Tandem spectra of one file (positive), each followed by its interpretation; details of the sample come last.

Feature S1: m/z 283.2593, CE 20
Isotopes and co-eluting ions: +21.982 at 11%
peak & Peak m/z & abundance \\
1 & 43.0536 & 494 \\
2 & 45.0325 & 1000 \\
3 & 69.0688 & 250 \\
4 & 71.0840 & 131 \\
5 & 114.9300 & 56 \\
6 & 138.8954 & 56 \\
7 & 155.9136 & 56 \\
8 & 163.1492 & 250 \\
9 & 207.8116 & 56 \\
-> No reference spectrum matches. Ranked ion formulas (unconfirmed): C18H35O2+ (64% of fragment height). Fragments with one fitting formula: 71.0840 C5H11+, 69.0688 C5H9+, 45.0325 C2H5O+, 43.0536 C3H7+. Eluted at 1694 s.

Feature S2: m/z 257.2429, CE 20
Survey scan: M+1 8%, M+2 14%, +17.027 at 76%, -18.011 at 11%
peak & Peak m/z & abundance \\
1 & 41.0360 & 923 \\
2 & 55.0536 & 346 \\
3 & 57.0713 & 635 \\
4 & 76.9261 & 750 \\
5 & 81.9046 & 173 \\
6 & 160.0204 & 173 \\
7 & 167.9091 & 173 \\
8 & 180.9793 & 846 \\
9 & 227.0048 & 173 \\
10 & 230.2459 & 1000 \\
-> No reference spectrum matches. No confident formula. Fragments with one fitting formula: 57.0713 C4H9+, 55.0536 C4H7+. Eluted at 1701 s.

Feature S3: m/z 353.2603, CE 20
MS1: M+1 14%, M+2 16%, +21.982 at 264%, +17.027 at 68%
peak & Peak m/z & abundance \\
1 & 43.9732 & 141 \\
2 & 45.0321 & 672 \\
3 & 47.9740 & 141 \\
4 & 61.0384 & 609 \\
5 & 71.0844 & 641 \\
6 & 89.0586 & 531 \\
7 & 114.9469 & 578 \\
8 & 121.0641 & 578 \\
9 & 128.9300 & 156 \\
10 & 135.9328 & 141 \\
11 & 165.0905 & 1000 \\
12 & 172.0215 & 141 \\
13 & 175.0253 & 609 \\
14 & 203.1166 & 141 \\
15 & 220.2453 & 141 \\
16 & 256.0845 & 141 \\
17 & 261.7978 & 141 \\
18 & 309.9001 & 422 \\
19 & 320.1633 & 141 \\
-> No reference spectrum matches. No confident formula. Fragments with one fitting formula: 89.0586 C4H9O2+, 71.0844 C5H11+, 45.0321 C2H5O+. Often a marker: 89.0586 (polyethylene glycol unit); isomers are possible. Eluted at 1700 s.

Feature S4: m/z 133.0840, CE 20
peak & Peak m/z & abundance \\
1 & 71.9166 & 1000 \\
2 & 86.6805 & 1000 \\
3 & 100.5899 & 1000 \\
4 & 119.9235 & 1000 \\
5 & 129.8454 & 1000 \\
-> Tentative composition C6H13O3+. A better scan would help confirm this. Much of the strong signal is not assigned to this ion. Eluted at 1700 s.

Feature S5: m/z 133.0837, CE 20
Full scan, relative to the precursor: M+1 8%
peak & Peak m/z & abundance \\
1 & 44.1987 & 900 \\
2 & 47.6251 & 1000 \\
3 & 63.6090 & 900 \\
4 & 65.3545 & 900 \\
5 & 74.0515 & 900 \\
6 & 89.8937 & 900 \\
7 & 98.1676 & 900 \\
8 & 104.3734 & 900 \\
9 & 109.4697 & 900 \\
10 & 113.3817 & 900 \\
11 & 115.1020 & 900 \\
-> Tentative composition C6H13O3+. A better scan would help confirm this. Much of the strong signal is not assigned to this ion. Eluted at 1698 s.

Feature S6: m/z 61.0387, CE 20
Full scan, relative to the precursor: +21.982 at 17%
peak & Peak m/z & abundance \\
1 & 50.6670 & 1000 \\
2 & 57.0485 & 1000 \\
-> Tentative composition CH5N2O+. A better scan would help confirm this. Much of the strong signal is not assigned to this ion. Eluted at 1696 s.

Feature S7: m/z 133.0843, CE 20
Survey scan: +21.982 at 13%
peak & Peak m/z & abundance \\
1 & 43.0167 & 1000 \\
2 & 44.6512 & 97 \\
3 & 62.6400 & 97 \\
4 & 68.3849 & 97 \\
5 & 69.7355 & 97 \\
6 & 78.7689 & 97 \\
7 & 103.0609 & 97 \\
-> Tentative composition C6H13O3+. A better scan would help confirm this. Eluted at 1694 s.
Ranked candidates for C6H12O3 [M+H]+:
  2-Ethoxyethyl acetate, CCOCCOC(C)=O: 13%
  not listed: 87%
Peaks:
  43.0167: C2H3O+ (loss of C4H10O2)

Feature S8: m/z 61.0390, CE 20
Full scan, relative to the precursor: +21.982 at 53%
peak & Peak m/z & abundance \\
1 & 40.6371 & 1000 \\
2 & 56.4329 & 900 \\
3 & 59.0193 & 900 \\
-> Tentative composition CH5N2O+. A better scan would help confirm this. Much of the strong signal is not assigned to this ion. Eluted at 1699 s.

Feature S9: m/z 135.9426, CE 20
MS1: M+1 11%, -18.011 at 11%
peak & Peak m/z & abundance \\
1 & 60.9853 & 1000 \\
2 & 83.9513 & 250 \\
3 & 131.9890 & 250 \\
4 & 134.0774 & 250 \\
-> Likely inorganic or metal-containing ion. Eluted at 1699 s.

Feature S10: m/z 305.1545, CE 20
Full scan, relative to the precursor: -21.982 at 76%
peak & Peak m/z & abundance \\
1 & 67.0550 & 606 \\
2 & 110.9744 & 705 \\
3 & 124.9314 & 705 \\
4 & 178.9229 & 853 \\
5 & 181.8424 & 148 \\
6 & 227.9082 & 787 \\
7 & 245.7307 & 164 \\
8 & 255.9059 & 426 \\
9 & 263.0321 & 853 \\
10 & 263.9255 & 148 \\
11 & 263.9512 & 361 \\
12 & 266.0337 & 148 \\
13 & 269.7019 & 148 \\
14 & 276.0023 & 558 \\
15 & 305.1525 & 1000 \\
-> Tentative composition C12H26NaO7+. Another ion of the same compound would help confirm this. Much of the strong signal is not assigned to this ion. Eluted at 1697 s.

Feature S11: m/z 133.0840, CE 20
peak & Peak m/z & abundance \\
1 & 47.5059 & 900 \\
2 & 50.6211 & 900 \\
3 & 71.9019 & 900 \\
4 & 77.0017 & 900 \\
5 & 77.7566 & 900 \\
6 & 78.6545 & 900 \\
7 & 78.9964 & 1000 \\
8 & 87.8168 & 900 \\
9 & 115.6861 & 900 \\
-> Tentative composition C6H13O3+. A better scan would help confirm this. Much of the strong signal is not assigned to this ion. Eluted at 1692 s.

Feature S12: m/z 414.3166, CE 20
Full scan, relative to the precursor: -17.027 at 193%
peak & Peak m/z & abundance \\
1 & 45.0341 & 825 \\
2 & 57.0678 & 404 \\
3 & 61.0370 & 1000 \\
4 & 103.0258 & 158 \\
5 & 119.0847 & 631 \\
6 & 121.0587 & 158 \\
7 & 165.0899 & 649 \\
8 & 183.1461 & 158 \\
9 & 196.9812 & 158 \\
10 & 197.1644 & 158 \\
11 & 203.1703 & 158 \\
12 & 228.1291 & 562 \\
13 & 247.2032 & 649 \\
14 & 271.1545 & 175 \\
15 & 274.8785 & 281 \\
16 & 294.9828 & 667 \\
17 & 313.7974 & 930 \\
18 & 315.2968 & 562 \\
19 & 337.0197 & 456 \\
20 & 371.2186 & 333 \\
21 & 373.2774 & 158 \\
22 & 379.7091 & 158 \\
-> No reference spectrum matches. No confident formula. Fragments with one fitting formula: 57.0678 C4H9+, 45.0341 C2H5O+. Eluted at 1694 s.

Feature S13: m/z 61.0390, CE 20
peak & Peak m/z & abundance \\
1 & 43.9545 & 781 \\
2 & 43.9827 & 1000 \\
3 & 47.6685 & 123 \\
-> Tentative composition CH5N2O+. A better scan would help confirm this. Much of the strong signal is not assigned to this ion. Eluted at 1694 s.

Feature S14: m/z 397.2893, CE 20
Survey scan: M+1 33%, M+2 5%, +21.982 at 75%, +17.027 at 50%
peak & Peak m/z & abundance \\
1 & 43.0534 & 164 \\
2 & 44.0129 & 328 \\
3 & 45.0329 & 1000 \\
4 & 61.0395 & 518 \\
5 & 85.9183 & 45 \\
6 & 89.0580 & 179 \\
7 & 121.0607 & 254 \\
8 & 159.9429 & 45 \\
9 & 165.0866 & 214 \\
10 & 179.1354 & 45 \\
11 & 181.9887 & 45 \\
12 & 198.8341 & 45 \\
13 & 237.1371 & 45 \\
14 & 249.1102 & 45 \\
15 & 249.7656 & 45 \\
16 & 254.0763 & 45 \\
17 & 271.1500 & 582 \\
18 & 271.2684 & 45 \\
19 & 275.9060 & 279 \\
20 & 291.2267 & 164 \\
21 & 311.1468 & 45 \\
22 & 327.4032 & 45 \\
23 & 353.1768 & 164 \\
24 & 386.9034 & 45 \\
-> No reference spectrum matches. No confident formula. Fragments with one fitting formula: 89.0580 C4H9O2+, 45.0329 C2H5O+, 43.0534 C3H7+. Often a marker: 89.0580 (polyethylene glycol unit); isomers are possible. Eluted at 1702 s.

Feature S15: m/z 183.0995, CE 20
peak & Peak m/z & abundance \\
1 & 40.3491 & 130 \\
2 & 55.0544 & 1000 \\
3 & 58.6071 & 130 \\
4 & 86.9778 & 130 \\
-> Tentative composition C10H15O3+. A better scan would help confirm this. Eluted at 1692 s.
Peaks:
  55.0544: C4H7+

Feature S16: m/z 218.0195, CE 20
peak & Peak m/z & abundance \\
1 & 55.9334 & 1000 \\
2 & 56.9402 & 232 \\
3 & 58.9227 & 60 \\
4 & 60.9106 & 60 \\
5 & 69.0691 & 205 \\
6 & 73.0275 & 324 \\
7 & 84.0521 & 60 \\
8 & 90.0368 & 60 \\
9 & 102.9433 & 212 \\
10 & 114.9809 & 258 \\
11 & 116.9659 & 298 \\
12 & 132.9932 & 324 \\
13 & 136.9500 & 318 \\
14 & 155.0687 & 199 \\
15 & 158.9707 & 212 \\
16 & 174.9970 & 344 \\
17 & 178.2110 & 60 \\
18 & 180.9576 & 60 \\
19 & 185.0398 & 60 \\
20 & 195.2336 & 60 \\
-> Likely inorganic or metal-containing ion. A better scan would help confirm this. Eluted at 1701 s.

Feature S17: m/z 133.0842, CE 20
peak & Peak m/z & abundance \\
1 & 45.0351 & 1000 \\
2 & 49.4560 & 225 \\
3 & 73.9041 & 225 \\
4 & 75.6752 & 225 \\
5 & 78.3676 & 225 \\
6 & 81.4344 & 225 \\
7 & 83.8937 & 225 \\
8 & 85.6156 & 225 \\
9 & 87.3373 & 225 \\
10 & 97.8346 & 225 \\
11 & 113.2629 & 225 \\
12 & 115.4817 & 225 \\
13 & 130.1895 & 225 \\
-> Tentative composition C6H13O3+. Much of the strong signal is not assigned to this ion. Eluted at 1702 s.

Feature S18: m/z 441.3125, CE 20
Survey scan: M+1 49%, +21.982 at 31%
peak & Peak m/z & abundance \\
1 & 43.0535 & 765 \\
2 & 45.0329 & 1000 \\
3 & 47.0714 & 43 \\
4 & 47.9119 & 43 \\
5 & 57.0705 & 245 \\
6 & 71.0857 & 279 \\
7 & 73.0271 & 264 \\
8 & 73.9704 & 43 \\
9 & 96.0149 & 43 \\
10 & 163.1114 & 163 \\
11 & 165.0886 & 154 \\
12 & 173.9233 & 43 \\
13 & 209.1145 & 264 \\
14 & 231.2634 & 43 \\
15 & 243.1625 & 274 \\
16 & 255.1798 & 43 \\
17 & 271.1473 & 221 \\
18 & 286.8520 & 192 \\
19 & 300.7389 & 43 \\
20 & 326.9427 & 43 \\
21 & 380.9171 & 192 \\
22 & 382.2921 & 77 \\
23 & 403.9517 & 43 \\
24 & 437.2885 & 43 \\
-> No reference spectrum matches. Ranked ion formulas (unconfirmed): C24H45N2O3S+ (72% of fragment height). Fragments with one fitting formula: 73.0271 C3H5O2+, 71.0857 C5H11+, 57.0705 C4H9+, 45.0329 C2H5O+, 43.0535 C3H7+. Eluted at 1700 s.

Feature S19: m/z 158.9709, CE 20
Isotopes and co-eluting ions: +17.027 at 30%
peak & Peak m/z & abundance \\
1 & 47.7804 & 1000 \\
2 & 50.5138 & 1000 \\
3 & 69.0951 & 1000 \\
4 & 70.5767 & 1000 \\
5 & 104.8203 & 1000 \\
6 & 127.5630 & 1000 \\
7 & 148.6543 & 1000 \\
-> Likely inorganic or metal-containing ion. A better scan would help confirm this. Eluted at 1690 s.

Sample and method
Organism or sample type: Homo sapiens
MS platform: Bruker TIMS tof MS
Preparation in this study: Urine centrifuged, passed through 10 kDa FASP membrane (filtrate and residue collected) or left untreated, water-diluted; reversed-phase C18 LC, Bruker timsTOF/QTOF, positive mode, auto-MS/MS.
This injection: material: urine; extract: untreated raw urine; factor: Metabolite peak Area; chromatography: Reversed phase; Bruker Intensity Solo 1.8 C18-2 (2.1 × 100 mm 1.8 μm 90 Å); sample source: Urine
Title: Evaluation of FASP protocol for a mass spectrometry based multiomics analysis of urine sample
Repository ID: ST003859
